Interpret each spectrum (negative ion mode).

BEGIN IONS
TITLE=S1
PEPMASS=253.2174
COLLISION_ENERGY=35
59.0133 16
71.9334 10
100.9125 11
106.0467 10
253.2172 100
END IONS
Tentative composition C16H29O2-. This scan alone may not settle the call. Observed at 15.7 min.

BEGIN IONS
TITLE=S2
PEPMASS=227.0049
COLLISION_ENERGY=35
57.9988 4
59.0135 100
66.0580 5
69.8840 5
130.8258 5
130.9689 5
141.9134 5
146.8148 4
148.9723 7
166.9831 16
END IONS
Mass differences fit C2H4O2 to 166.9831. Candidate ion formulas, none certain: C6H11O5S2-, score 0.14. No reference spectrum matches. Observed at 15.7 min.

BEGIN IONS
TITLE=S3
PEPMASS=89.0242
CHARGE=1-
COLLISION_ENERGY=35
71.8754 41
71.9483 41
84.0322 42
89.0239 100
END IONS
Composition C3H5O3-; not identified further. May be an in-source fragment. Some main peaks are unassigned, so the spectrum may be mixed. Observed at 15.8 min.

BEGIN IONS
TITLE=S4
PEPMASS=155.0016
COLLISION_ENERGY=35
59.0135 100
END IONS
Tentative composition C3H7O5S-. This spectrum alone may not be enough to confirm it. Confidence 0.79. Observed at 15.7 min.
Candidates for C3H8O5S [M-H]-, with the chance of each: LLQ, O=S(=O)(O)CC(O)CO (45%) | 2,2-dihydroxypropane-1-sulfonic acid, CC(O)(O)CS(=O)(=O)O (3%) | not listed (52%)
Fragment ions: 59.0135 C2H3O2- loss of CH4O3S

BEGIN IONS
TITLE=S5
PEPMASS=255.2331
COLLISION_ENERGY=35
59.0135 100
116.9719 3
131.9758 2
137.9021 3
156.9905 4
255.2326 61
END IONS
Likely formula C16H32O2 ([M-H]-, ion C16H31O2-). Confidence 0.79. Observed at 15.7 min.
Candidates for C16H32O2 [M-H]-, with the chance of each: Palmitic acid, CCCCCCCCCCCCCCCC(=O)O (35%) | Tetradecyl acetate, CCCCCCCCCCCCCCOC(C)=O (11%) | not listed (54%)
Fragment ions: 255.2326 C16H31O2- precursor | 59.0135 C2H3O2- loss of C14H28

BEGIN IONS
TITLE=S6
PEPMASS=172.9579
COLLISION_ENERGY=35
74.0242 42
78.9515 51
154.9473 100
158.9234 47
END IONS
Reads as inorganic or metal-containing ion. Confidence 0.65. Observed at 15.7 min.

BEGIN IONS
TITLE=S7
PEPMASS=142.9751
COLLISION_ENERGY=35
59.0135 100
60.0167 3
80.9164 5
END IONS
Tentative composition C2H4ClO5-. This ion alone may not settle the call. Confidence 0.77. The spectrum may be mixed. Observed at 15.7 min.

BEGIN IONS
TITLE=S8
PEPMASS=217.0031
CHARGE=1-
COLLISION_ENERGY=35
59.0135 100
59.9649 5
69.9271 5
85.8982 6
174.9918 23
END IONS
Mass differences fit C2H2O to 174.9918. No formula scored well. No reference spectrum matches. Observed at 15.7 min.

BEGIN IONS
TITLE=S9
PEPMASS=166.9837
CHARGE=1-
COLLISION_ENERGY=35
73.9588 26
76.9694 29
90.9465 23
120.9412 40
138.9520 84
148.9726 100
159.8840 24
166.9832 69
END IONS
Reads as inorganic or metal-containing ion. Confidence 0.80. Observed at 15.7 min.

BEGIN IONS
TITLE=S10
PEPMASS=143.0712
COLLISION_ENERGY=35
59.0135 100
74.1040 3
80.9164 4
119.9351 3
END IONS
Tentative composition C7H11O3-. Confidence 0.83. The spectrum may be mixed. Observed at 15.7 min.
Fragment ions: 59.0135 C2H3O2- loss of C5H8O

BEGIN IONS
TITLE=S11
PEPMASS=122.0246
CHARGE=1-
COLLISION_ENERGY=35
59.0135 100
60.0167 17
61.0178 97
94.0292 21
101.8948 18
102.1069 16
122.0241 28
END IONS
Likely formula C6H5NO2 ([M-H]-, ion C6H4NO2-). Observed at 15.8 min.

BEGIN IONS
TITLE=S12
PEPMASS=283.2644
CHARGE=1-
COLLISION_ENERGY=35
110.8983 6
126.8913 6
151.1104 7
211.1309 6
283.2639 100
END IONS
Tentative composition C18H35O2-. Observed at 15.7 min.

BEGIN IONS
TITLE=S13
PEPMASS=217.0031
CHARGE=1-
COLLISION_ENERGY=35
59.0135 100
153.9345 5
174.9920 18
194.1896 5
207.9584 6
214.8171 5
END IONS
Mass differences fit C2H2O to 174.9920. No formula scored well. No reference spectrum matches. Observed at 15.8 min.

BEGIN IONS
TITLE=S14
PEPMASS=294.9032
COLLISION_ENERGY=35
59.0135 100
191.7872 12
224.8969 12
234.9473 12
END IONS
Probably not a sample metabolite as such: salt cluster ion, C4H6O8ClK2-. This scan alone may not settle the call. Confidence 0.93. Observed at 15.7 min.

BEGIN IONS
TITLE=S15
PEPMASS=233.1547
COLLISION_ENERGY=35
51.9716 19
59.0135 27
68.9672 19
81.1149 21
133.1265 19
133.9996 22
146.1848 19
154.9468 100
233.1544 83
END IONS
Tentative composition C15H21O2-. This scan alone may not settle the call. Some main peaks are unassigned, so the spectrum may be mixed. Observed at 15.7 min.

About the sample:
Source: Vibrio cholerae
Mass spectrometer: Thermo Fusion Orbitrap
Strain: N16961 background
Method: hilic neg
Material: bacterial cells
Sample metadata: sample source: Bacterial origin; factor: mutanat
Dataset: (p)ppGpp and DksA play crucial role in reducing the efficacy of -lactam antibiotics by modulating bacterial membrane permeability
